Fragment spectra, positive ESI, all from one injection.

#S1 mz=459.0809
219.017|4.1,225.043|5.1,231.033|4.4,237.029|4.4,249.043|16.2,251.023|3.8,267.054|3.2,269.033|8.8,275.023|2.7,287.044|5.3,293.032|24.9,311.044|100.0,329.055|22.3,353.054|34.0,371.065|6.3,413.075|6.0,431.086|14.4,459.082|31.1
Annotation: Reads as metal adduct ion. It comes off at 159 s.

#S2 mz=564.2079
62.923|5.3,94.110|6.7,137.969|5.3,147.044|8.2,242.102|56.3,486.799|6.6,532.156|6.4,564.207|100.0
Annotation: Best ion formula, uncertain: C27H34NO12+. This scan alone may not settle the call. It comes off at 198 s.
Peaks: 147.044: C9H7O2+ | 242.102: C11H16NO5+ | 532.156: C26H28O12+• | 564.207: C27H34NO12+ precursor

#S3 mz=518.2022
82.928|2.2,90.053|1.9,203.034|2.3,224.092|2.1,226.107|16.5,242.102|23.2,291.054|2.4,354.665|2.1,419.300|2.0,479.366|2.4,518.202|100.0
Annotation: Candidate ion formulas, none certain: C26H32NO10+ (57% of fragment height). Assuming C26H32NO10+: fragment formulas: 242.102 C11H16NO5+, 226.107 C11H16NO4+, 224.092 C11H14NO4+, 203.034 C11H7O4+. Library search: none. It comes off at 202 s.

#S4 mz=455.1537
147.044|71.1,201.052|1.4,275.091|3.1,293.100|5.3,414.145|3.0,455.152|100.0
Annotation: Candidate ion formulas, none certain: C19H28NaO11+ (77% of fragment height); C20H24N4NaO7+ (77% of fragment height). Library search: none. It comes off at 208 s.

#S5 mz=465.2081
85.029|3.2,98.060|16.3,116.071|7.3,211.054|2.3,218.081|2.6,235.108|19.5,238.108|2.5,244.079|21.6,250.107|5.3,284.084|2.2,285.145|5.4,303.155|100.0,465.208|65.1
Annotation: [M+H]+ of C19H32N2O11; a weak lead is COC1=C(NC(CCC(N)=O)COC2OC(CO)C(O)C(O)C2O)CC(O)(CO)CC1=O or something close to it. It comes off at 113 s.
Possible structures for C19H32N2O11 [M+H]+ (probability): COC1=C(NC(CCC(N)=O)COC2OC(CO)C(O)C(O)C2O)CC(O)(CO)CC1=O, p=0.37 | COC1=C(NC(CCC(N)=O)COC2C(CO)OC(O)C(O)C2O)CC(O)(CO)CC1=O, p=0.04 | other, p=0.59
Peaks: 98.060: C5H8NO+ | 116.071: C5H10NO2+ | 235.108: C12H15N2O3+ | 250.107: C13H16NO4+ | 285.145: C13H21N2O5+ | 303.155: C13H23N2O6+ | 465.208: C19H33N2O11+ precursor

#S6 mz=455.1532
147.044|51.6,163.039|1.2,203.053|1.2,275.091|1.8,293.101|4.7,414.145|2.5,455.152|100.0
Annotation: Candidate ion formulas, none certain: C25H27O6S+ (70% of fragment height); C20H24N4NaO7+ (70% of fragment height). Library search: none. It comes off at 211 s.

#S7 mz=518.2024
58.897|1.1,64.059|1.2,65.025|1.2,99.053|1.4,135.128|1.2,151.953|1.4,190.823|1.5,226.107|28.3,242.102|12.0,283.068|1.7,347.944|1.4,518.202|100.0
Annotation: Candidate ion formulas, none certain: C26H32NO10+ (52% of fragment height). Assuming C26H32NO10+: assigned ions: 283.068 C9H15O10+, 242.102 C11H16NO5+, 226.107 C11H16NO4+. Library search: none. It comes off at 194 s.

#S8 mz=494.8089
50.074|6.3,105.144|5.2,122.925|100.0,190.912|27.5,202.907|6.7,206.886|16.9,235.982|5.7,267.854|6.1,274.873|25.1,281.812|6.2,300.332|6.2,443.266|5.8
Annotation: Reads as inorganic or metal-containing ion. It comes off at 108 s.

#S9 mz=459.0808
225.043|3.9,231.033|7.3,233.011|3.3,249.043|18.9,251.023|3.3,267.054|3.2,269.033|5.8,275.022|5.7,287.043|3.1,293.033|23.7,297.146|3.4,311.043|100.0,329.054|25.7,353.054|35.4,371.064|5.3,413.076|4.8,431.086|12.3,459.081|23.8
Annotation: Reads as metal adduct ion. It comes off at 157 s.

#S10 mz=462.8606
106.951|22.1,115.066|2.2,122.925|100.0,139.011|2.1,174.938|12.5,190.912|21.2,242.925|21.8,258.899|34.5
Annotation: Reads as inorganic or metal-containing ion. It comes off at 108 s.

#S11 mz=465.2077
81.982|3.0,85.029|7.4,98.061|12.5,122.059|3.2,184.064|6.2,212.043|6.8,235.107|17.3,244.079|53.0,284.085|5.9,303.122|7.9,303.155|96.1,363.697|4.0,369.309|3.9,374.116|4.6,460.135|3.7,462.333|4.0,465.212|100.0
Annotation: Neutral losses: C6H10O5 to 303.155. Small ions: 98.061 C5H8NO+, 85.029 C4H5O2+. Formula: undetermined. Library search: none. It comes off at 113 s.

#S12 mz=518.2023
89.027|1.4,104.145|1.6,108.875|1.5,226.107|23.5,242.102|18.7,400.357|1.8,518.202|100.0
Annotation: Candidate ion formulas, none certain: C26H32NO10+ (73% of fragment height). Assuming C26H32NO10+: peaks explained: 242.102 C11H16NO5+, 226.107 C11H16NO4+. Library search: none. It comes off at 197 s.

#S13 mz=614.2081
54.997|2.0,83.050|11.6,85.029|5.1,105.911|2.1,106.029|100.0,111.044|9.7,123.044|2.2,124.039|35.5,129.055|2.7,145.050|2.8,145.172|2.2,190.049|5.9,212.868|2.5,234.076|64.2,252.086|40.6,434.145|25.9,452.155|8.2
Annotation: C27H36NO15+; most likely C27H35NO15 as [M+H]+. No structure assigned. Likely class: Organooxygen compounds. It comes off at 197 s.
Peaks: 83.050: C5H7O+ | 85.029: C4H5O2+ | 106.029: C6H4NO+ | 111.044: C6H7O2+ | 124.039: C6H6NO2+ | 190.049: C10H8NO3+ | 234.076: C12H12NO4+ | 252.086: C12H14NO5+ | 434.145: C21H24NO9+ | 452.155: C21H26NO10+

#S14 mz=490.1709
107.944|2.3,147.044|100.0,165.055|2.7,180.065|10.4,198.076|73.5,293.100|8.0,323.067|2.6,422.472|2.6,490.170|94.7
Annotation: Best ion formula, uncertain: C24H28NO10+. It comes off at 120 s.
Peaks: 147.044: C9H7O2+ | 198.076: C9H12NO4+ | 490.170: C24H28NO10+ precursor

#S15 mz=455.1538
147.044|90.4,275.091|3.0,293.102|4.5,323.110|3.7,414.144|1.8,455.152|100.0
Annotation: Best ion formula, uncertain: C19H28NaO11+. Another ion of the same compound would help confirm this. It comes off at 198 s.
Peaks: 147.044: C9H7O2+ | 293.102: C15H17O6+ | 323.110: C14H20NaO7+ | 455.152: C19H28NaO11+ precursor

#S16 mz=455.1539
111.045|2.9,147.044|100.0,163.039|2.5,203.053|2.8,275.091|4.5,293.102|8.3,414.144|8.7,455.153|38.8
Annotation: Best ion formula, uncertain: C21H27O11+. It comes off at 211 s.
Possible structures for C21H26O11 [M+H]+ (probability): O=C(C=Cc1ccc(O)cc1)OC1C(O)C=CC(OC2OC(CO)C(O)C(O)C2O)C1O (in silico), p=0.13 | other, p=0.87
Peaks: 147.044: C9H7O2+ | 275.091: C15H15O5+ | 293.102: C15H17O6+ | 455.153: C21H27O11+ precursor

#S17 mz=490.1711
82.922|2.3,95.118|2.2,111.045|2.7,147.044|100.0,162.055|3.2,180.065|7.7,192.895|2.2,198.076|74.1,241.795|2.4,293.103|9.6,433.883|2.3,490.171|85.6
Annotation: Best ion formula, uncertain: C24H28NO10+. It comes off at 191 s.
Peaks: 147.044: C9H7O2+ | 180.065: C9H10NO3+ | 198.076: C9H12NO4+ | 293.103: C15H17O6+ | 490.171: C24H28NO10+ precursor

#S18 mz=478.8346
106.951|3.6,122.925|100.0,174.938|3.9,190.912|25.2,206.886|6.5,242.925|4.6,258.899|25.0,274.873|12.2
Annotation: Reads as inorganic or metal-containing ion. It comes off at 107 s.

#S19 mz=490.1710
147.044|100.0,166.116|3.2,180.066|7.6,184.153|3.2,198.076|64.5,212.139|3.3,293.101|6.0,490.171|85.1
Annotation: Best ion formula, uncertain: C24H28NO10+. It comes off at 193 s.
Peaks: 147.044: C9H7O2+ | 180.066: C9H10NO3+ | 198.076: C9H12NO4+ | 293.101: C15H17O6+ | 490.171: C24H28NO10+ precursor

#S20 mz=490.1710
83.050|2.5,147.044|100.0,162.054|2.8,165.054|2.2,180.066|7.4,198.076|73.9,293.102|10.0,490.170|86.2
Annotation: Best ion formula, uncertain: C24H28NO10+. It comes off at 118 s.
Peaks: 147.044: C9H7O2+ | 180.066: C9H10NO3+ | 198.076: C9H12NO4+ | 293.102: C15H17O6+ | 490.170: C24H28NO10+ precursor

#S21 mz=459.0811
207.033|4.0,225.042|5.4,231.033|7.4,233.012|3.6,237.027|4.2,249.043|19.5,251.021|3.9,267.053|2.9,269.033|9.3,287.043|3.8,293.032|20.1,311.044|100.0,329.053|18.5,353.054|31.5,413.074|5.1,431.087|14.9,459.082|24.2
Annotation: Reads as metal adduct ion. It comes off at 160 s.

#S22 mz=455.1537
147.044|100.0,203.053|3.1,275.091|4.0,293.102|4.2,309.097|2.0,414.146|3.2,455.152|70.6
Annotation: Best ion formula, uncertain: C19H28NaO11+. Another ion of the same compound would help confirm this. It comes off at 198 s.
Peaks: 147.044: C9H7O2+ | 455.152: C19H28NaO11+ precursor

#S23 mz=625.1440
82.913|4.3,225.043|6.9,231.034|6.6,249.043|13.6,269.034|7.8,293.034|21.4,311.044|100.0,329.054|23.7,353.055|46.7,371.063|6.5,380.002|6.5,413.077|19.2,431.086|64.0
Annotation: Candidate ion formulas, none certain: C24H33O17S+ (92% of fragment height). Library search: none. It comes off at 159 s.

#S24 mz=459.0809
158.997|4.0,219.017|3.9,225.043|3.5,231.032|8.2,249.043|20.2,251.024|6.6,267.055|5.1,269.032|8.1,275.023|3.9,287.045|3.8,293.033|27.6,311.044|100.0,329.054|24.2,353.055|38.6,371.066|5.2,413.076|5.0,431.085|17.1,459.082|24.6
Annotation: Reads as metal adduct ion. It comes off at 158 s.

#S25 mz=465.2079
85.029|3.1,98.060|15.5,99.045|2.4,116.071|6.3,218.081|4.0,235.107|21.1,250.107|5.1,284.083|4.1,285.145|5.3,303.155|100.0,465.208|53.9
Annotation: [M+H]+ of C19H32N2O11; a weak lead is COC1=C(NC(CCC(N)=O)COC2OC(CO)C(O)C(O)C2O)CC(O)(CO)CC1=O or something close to it. It comes off at 111 s.
Possible structures for C19H32N2O11 [M+H]+ (probability): COC1=C(NC(CCC(N)=O)COC2OC(CO)C(O)C(O)C2O)CC(O)(CO)CC1=O, p=0.38 | COC1=C(NC(CCC(N)=O)COC2C(CO)OC(O)C(O)C2O)CC(O)(CO)CC1=O, p=0.18 | COC1=C(NC(CO)CCC(N)=O)CC(CO)(OC2C(CO)OC(O)C(O)C2O)CC1=O, p=0.03 | other, p=0.41
Peaks: 98.060: C5H8NO+ | 116.071: C5H10NO2+ | 218.081: C12H12NO3+ | 235.107: C12H15N2O3+ | 250.107: C13H16NO4+ | 285.145: C13H21N2O5+ | 303.155: C13H23N2O6+ | 465.208: C19H33N2O11+ precursor

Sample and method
Species: Veronicastrum virginicum
Acquired on: Orbitrap Fusion
Sample: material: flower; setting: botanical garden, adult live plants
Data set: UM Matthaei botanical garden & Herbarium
